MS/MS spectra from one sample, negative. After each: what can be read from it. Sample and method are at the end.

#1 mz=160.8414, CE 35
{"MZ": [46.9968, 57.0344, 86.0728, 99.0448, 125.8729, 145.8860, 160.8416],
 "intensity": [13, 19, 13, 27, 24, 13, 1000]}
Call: Likely inorganic or metal-containing ion. This scan alone may not settle the call. Estimated probability 0.78. Retention 10.3 min.

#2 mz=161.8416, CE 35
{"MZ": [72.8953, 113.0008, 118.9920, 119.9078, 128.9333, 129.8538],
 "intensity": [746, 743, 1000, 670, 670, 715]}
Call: Likely inorganic or metal-containing ion. Estimated probability 0.65. Retention 10.3 min.

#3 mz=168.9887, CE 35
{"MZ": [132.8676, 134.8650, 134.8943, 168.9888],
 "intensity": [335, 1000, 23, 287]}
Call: Likely inorganic or metal-containing ion. Estimated probability 0.80. Retention 10.3 min.

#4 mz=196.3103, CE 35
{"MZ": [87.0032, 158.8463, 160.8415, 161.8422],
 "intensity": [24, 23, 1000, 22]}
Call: Likely inorganic or metal-containing ion. Estimated probability 0.80. Retention 10.3 min.

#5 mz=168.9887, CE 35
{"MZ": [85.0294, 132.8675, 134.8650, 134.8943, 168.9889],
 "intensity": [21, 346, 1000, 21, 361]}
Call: Likely inorganic or metal-containing ion. Estimated probability 0.80. Retention 10.3 min.

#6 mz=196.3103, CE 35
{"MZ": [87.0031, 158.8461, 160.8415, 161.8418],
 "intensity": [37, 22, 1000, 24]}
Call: Likely inorganic or metal-containing ion. Estimated probability 0.80. Retention 10.3 min.

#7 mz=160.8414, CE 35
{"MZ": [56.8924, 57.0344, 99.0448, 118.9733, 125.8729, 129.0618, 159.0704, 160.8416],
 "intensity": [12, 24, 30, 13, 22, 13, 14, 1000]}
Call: Likely inorganic or metal-containing ion. This scan alone may not settle the call. Estimated probability 0.78. Retention 10.3 min.

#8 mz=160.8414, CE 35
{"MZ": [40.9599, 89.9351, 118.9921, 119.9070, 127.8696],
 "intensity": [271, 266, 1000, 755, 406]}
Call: Likely inorganic or metal-containing ion. This scan alone may not settle the call. Estimated probability 0.78. Retention 10.3 min.

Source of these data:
Mass spectrometer: Thermo Orbitrap Exploris 480
Run type: pooled QC
Sample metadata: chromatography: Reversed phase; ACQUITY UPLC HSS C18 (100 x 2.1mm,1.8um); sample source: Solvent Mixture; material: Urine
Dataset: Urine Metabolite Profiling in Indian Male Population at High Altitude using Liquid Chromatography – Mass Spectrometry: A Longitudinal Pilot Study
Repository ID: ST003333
